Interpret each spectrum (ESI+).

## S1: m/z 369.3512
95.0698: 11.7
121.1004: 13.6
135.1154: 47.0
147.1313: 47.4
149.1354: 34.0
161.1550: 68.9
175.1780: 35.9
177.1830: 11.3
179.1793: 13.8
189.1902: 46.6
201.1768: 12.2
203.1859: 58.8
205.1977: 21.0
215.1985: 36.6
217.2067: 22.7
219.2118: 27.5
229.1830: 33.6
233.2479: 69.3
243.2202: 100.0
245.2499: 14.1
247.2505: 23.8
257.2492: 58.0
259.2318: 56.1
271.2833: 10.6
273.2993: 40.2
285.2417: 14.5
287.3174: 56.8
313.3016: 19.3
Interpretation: Best ion formula, uncertain: C27H45+. A better scan would help confirm this. Some main peaks are unassigned, so the spectrum may be mixed. Retention 28.9 min.

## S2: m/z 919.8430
95.0855: 17.4 "C7H11+"
97.1009: 15.9 "C7H13+"
109.1010: 15.6 "C8H13+"
110.1041: 4.7
115.9107: 5.0
121.1012: 12.5 "C9H13+"
123.1171: 11.2 "C9H15+"
135.1170: 13.5 "C10H15+"
184.9468: 4.9
265.2520: 11.2 "C18H33O+"
266.2582: 5.6
288.9141: 4.8
293.2838: 7.3 "C20H37O+"
527.4252: 5.8
585.2069: 4.9
591.5353: 25.1 "C38H71O4+"
592.5402: 47.1
603.5339: 20.7 "C39H71O4+"
604.5408: 37.4
609.7613: 4.8
619.5667: 59.0 "C40H75O4+"
620.5707: 100.0
621.2325: 5.2
631.5649: 19.4
632.5696: 41.3
670.6529: 5.9 "C45H84NO2+"
752.1981: 4.9
863.4774: 5.3
Interpretation: Best ion formula, uncertain: C57H111N2O6+. This ion alone may not settle the call. (p = 0.65). Retention 28.9 min.

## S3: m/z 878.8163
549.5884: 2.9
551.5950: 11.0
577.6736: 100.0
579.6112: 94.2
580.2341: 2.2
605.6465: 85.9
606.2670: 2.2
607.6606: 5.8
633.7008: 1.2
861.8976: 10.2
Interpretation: The ion is C55H108NO6+. A better scan would help confirm this. Retention 28.9 min.

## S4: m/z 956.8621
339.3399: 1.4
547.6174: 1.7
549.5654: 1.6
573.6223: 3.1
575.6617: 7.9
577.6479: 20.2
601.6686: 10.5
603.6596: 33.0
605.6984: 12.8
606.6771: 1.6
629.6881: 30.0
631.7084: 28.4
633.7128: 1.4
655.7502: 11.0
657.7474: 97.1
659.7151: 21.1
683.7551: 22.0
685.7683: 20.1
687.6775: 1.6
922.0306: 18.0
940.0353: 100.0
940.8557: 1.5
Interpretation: Best ion formula, uncertain: C61H114NO6+. Retention 29.0 min.

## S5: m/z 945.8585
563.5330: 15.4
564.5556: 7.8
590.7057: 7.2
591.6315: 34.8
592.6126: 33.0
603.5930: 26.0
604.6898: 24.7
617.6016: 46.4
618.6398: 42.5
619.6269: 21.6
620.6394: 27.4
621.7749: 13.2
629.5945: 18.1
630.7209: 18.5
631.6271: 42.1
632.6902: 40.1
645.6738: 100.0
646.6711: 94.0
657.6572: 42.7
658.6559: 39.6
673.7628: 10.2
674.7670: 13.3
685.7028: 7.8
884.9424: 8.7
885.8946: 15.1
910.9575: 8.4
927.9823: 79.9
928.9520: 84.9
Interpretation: The ion is C59H113N2O6+. This ion alone may not settle the call. Retention 29.0 min.

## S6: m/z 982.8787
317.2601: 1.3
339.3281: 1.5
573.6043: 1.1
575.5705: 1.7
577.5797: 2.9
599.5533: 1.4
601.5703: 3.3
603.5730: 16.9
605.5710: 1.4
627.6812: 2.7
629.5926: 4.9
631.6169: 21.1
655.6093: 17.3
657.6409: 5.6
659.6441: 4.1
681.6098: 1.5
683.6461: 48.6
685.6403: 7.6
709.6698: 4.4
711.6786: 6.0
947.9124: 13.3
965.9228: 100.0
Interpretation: Best ion formula, uncertain: C63H116NO6+. Some main peaks are unassigned, so the spectrum may be mixed. Retention 29.0 min.

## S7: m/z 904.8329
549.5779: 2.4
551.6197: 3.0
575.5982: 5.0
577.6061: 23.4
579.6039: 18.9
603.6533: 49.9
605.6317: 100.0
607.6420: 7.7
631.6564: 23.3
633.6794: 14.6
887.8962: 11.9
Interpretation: Best ion formula, uncertain: C57H110NO6+. A better scan would help confirm this. Retention 29.0 min.

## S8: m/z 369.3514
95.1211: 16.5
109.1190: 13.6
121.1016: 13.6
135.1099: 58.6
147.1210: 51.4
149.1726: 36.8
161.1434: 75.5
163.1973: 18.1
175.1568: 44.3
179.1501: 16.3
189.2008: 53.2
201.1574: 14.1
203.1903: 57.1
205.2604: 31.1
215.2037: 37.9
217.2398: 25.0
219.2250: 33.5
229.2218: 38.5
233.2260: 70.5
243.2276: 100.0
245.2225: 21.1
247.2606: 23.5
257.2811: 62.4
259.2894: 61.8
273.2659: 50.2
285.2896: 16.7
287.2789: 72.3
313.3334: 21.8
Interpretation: Best ion formula, uncertain: C27H45+. A better scan would help confirm this. Some main peaks are unassigned, so the spectrum may be mixed. Retention 29.0 min.

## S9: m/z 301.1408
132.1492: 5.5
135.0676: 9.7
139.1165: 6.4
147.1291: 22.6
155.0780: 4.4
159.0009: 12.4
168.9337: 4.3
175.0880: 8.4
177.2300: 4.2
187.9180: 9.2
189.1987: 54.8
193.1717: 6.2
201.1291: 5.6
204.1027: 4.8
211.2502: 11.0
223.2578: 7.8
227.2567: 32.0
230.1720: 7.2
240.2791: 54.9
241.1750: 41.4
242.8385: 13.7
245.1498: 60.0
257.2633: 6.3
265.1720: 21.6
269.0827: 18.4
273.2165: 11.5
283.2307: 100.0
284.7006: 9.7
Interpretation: The ion is C16H22NaO4+. This ion alone may not settle the call. Retention 29.0 min.

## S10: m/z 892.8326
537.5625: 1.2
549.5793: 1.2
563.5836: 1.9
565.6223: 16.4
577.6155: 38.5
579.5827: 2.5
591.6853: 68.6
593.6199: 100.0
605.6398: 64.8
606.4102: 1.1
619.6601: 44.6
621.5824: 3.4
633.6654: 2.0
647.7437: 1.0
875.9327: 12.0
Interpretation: Best ion formula, uncertain: C56H110NO6+. A better scan would help confirm this. Retention 29.0 min.

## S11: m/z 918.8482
535.5977: 1.7
549.6025: 3.5
563.6310: 5.5
565.6335: 3.8
575.6288: 1.3
577.6400: 15.4
591.6685: 37.4
593.6740: 5.3
603.6707: 30.4
605.6649: 25.5
617.7295: 20.1
619.6745: 100.0 "C43H87O+"
620.3849: 2.0
621.7059: 1.3
631.6897: 24.7
633.7018: 4.8
645.6810: 25.5
647.7073: 7.8 "C45H91O+"
659.7026: 3.3
673.7582: 2.3
883.9404: 1.5
901.9431: 23.7
Interpretation: Best ion formula, uncertain: C58H112NO6+. Class: Glycerolipids. (p = 0.85). Retention 29.1 min.

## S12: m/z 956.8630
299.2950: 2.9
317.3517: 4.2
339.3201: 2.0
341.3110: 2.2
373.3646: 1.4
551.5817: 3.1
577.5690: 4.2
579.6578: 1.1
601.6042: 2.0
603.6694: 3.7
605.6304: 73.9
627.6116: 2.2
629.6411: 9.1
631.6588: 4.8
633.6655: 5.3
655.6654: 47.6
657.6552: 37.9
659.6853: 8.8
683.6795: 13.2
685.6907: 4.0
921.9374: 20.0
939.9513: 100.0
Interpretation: Best ion formula, uncertain: C61H114NO6+. A better scan would help confirm this. Retention 29.1 min.

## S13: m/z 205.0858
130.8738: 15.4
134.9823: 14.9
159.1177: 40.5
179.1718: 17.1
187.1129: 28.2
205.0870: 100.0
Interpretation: The ion is C12H13O3+. A better scan would help confirm this. Retention 29.1 min.

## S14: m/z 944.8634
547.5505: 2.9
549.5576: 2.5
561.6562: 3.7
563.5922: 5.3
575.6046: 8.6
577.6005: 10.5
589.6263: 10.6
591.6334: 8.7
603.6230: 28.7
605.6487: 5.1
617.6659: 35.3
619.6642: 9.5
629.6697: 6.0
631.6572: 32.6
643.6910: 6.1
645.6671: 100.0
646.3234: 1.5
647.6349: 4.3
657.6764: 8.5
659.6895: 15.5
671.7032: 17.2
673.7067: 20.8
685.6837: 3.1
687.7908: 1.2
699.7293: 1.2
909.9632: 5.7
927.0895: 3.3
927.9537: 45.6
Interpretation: Best ion formula, uncertain: C60H114NO6+. Retention 29.1 min.

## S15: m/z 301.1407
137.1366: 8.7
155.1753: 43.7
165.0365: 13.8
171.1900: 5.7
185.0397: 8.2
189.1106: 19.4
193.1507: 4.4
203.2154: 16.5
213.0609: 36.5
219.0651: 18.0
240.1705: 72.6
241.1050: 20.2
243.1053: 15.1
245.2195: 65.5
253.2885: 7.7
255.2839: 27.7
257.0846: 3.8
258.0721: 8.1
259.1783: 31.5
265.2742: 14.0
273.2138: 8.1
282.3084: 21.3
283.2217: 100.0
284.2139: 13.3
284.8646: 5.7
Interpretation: The ion is C16H22NaO4+. This ion alone may not settle the call. Retention 29.2 min.

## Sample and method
Organism or sample type: Homo sapiens
Acquired on: LTQ Orbitrap Velos
Run details: treatment: mock infection (no virus); method: lipidomics LC-MS/MS positive mode, LTQ Orbitrap Velos; time: 24 h; extract: chloroform/methanol lipid phase (MPLEx); material: hepatocarcinoma cell line cells
Study: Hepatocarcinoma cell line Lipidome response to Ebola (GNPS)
Keywords: omics, lipidomics, Ebola
MassIVE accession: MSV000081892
